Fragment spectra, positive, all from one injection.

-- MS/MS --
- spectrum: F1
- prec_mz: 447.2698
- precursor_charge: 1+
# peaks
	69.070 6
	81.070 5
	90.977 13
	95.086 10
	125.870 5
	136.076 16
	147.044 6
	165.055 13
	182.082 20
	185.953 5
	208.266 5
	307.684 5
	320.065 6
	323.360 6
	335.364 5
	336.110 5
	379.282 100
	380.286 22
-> Low-mass fragments fit 136.076 C8H10NO+, 95.086 C7H11+, 69.070 C5H9+. Ranked ion formulas (unconfirmed): C21H39N2O8+ (score 0.09, explains 51%). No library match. RT 6.7 min.

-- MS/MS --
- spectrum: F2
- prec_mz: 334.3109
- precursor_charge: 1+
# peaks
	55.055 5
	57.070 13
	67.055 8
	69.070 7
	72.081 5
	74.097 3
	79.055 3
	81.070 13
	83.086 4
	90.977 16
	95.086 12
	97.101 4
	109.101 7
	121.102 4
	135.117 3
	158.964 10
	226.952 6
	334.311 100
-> Ion formula C22H40NO+; adduct and structure open. Class: Fatty Acyls. Confidence 1.00. RT 7.0 min.

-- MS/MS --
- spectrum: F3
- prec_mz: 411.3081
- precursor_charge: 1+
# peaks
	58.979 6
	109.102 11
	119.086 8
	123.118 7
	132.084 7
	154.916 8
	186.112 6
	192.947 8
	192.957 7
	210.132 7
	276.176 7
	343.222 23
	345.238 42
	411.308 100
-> Low-mass fragments fit 123.118 C9H15+, 119.086 C9H11+, 109.102 C8H13+. Formula: undetermined. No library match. RT 7.0 min.

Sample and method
Organism or sample type: Homo sapiens
Acquired on: Q Exactive
Material form: aqueous
Material: feces
Extract: methanol-water (1:1)
Method: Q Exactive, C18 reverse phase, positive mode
Treatment: omnivore diet
Dataset: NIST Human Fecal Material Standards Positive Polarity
